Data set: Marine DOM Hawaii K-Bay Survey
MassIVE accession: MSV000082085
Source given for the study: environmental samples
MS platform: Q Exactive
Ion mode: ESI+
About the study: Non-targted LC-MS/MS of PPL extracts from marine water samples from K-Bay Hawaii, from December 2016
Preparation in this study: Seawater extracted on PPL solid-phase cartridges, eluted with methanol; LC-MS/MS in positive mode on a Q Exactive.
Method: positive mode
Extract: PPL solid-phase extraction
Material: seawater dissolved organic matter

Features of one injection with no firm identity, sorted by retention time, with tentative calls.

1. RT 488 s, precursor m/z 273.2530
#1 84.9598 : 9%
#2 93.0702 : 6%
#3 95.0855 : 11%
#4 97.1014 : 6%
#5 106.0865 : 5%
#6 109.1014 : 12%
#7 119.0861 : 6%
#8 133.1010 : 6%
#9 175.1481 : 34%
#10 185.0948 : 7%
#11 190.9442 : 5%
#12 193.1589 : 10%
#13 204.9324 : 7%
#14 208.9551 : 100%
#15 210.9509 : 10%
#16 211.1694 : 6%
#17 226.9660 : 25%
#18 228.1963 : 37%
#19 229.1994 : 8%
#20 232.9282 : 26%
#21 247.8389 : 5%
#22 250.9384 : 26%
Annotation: Mass differences fit C2H7N to 228.1963.

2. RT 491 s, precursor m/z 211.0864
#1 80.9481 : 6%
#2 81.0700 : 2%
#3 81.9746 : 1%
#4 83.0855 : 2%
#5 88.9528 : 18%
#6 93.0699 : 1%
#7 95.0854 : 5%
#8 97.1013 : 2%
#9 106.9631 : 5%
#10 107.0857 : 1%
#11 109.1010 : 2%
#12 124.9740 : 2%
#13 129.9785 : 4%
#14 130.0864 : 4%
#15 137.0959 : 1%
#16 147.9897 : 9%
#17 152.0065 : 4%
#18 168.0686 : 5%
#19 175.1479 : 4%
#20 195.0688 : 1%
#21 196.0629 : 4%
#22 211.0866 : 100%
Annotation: Ion formula probably C13H11N2O+. This spectrum alone may not be enough to confirm it.

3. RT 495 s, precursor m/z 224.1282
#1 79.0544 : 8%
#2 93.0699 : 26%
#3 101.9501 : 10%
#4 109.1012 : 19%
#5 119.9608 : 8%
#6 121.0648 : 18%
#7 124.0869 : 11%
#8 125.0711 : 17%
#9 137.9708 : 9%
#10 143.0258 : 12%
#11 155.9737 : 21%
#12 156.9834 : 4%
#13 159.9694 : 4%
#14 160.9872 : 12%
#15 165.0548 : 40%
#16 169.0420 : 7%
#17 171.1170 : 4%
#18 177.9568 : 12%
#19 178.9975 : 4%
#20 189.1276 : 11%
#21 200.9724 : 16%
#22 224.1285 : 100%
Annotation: The ion is C12H18NO3+.

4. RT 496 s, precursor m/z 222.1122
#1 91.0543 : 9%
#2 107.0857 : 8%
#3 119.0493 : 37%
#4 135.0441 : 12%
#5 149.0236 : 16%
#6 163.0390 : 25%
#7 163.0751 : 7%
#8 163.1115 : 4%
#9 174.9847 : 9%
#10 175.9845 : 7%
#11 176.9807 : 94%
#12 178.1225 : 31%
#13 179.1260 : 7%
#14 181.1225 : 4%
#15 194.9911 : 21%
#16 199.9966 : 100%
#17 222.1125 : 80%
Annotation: Ion formula probably C12H16NO3+. A better scan would help confirm this. Much of the strong signal is not assigned to this ion.

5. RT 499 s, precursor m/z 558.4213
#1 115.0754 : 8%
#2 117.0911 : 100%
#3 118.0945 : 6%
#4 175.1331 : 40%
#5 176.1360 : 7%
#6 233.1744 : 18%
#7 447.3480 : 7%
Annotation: Tentatively PPG (9), CC(O)COC(C)COC(C)COC(C)COC(C)COC(C)COC(C)COC(C)COC(C)CO (C27H56O10, [M+NH4]+). Class: Organooxygen compounds.
Candidates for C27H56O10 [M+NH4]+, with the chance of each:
PPG (9), CC(O)COC(C)COC(C)COC(C)COC(C)COC(C)COC(C)COC(C)COC(C)CO, p=0.67
not listed, p=0.33
Peak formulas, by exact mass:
115.0754 C6H11O2+
117.0911 C6H13O2+
175.1331 C9H19O3+
233.1744 C12H25O4+

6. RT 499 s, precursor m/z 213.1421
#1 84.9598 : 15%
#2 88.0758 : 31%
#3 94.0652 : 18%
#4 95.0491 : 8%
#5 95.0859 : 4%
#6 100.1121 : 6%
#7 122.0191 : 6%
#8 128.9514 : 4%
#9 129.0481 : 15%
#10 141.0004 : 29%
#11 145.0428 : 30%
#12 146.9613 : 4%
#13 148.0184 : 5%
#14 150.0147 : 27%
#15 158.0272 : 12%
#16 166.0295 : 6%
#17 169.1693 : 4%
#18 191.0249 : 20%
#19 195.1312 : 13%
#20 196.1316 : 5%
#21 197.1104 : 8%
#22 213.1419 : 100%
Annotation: Mass differences fit H2O to 195.1312.

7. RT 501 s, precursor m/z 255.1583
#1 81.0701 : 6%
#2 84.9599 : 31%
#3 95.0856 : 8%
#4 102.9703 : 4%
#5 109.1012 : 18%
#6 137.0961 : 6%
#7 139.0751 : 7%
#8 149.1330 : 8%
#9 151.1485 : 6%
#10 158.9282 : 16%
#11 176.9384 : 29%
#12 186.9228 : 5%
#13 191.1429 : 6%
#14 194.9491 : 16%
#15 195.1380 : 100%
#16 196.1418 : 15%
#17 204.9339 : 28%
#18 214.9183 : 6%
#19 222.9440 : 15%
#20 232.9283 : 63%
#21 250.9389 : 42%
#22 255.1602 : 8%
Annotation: Ion formula probably C12H24NaO4+. A better scan would help confirm this. Much of the strong signal is not assigned to this ion.

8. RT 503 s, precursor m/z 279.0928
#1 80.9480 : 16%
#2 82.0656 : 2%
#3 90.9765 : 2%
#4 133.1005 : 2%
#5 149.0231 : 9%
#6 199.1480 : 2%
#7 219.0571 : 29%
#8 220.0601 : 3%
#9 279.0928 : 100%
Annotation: The ion is C18H16OP+.

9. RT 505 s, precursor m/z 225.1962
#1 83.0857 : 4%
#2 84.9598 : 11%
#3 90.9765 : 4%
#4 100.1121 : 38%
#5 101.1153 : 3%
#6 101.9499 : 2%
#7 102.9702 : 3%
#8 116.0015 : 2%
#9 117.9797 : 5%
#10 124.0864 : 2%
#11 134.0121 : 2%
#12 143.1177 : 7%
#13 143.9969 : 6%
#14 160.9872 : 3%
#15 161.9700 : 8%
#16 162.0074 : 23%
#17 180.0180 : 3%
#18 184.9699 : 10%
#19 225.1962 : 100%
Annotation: [M+H]+ of C13H24N2O, probably Dicyclohexylurea, O=C(NC1CCCCC1)NC1CCCCC1.

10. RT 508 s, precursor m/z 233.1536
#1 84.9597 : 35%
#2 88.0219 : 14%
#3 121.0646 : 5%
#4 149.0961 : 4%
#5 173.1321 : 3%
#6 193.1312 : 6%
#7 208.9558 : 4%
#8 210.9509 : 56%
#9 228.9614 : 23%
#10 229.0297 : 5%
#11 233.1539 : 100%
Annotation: The ion is C15H21O2+. A better scan would help confirm this. Much of the strong signal is not assigned to this ion.

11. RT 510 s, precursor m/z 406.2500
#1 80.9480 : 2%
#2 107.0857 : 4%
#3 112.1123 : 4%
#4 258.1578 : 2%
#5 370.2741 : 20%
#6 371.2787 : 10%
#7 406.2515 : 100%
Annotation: Ion formula probably C24H37ClNO2+. A better scan would help confirm this.
Candidates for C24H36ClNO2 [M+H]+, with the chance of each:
CCCCCCc1ccc(N2CCC(Cl)C2CC=CCCCC(=O)OC)cc1, p=0.29
not listed, p=0.71
Peak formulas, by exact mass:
107.0857 C8H11+
112.1123 C7H14N+
370.2741 C24H36NO2+ loss of HCl
406.2515 precursor

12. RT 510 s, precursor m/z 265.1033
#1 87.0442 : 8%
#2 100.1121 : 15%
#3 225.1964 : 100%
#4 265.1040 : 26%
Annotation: No confident match or formula.

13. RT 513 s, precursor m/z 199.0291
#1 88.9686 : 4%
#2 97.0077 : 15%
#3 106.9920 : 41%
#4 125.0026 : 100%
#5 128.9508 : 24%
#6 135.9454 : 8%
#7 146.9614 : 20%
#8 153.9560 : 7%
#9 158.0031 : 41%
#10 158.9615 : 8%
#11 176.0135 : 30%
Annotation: Likely inorganic or metal-containing ion. A better scan would help confirm this.

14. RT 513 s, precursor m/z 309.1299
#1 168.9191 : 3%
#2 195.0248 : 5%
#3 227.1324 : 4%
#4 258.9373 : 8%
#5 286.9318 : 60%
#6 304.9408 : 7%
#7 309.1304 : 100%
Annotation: Ion formula probably C14H22NaO6+. A better scan would help confirm this.

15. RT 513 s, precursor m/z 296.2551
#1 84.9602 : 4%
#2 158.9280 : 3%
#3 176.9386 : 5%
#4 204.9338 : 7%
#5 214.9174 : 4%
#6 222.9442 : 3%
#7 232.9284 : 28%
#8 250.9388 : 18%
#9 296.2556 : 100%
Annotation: Likely inorganic or metal-containing ion.

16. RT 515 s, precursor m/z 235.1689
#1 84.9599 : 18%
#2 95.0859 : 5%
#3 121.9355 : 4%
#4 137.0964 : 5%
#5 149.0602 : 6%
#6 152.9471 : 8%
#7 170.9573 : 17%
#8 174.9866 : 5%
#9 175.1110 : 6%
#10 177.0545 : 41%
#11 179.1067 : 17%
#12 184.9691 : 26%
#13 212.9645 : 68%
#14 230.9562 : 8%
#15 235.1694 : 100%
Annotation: The ion is C15H23O2+. A better scan would help confirm this. Much of the strong signal is not assigned to this ion.

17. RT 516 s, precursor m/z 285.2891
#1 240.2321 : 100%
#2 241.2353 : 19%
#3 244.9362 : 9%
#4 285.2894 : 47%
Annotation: Ion formula probably C17H37N2O+. A better scan would help confirm this.
Candidates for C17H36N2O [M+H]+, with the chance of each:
N-[2-(dimethylamino)ethyl]tridecanamide, CCCCCCCCCCCCC(=O)NCCN(C)C, p=0.27
N-[3-(Dimethylamino)propyl]dodecanamide, CCCCCCCCCCCC(=O)NCCCN(C)C, p=0.13
N-[3-(ethylamino)propyl]dodecanamide, CCCCCCCCCCCC(=O)NCCCNCC, p=0.03
not listed, p=0.57
Peak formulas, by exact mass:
240.2321 C15H30NO+ loss of C2H7N
285.2894 precursor

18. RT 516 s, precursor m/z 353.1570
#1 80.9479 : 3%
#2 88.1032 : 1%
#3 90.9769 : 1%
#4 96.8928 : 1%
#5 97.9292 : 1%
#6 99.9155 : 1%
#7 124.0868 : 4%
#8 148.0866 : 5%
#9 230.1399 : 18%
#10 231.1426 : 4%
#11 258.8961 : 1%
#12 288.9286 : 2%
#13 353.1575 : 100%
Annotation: Ion formula probably C16H26NaO7+. Another ion of the same compound would help confirm this.

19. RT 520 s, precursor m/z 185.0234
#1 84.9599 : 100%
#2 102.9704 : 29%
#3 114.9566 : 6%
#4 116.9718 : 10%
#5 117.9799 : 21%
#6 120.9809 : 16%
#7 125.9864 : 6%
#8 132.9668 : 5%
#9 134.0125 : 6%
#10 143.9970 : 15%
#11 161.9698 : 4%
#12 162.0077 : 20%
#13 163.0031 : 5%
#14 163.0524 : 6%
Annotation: Likely inorganic or metal-containing ion.

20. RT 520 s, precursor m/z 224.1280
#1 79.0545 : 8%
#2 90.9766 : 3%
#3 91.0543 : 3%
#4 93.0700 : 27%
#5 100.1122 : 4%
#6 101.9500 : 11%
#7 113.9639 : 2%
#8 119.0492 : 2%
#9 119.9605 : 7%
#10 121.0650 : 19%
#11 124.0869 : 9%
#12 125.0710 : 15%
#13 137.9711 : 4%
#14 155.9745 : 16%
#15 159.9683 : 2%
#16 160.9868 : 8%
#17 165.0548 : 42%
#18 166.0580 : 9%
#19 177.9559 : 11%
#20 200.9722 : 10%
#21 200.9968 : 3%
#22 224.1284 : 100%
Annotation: The ion is C12H18NO3+.

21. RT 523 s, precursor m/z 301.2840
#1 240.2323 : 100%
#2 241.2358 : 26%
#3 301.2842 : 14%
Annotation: [M+H]+ of C17H36N2O2; probably lauramidopropyl dimethylamine oxide, CCCCCCCCCCCC(=O)NCCC[N+](C)(C)[O-] or a near isomer. Class: Fatty Acyls.
Candidates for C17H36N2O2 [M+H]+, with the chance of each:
lauramidopropyl dimethylamine oxide, CCCCCCCCCCCC(=O)NCCC[N+](C)(C)[O-], p=0.76
not listed, p=0.24
Peak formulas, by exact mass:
240.2323 C15H30NO+ loss of C2H7NO
301.2842 precursor

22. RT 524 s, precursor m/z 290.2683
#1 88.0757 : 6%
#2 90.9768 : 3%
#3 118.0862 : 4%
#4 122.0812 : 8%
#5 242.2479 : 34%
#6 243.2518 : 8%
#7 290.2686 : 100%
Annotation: C16H36NO3+; most likely C16H35NO3 as [M+H]+. No structure assigned. Class: Organonitrogen compounds.
Candidates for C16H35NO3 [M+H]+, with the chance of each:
N,N-bis(2-hydroxyethyl)dodecan-1-amine oxide, CCCCCCCCCCCC[N+]([O-])(CCO)CCO, p=0.46
not listed, p=0.54
Peak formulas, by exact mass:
88.0757 C4H10NO+
118.0862 C5H12NO2+ loss of C11H24O
122.0812 C4H12NO3+ loss of C12H24
242.2479 C15H32NO+ loss of CH4O2
290.2686 precursor
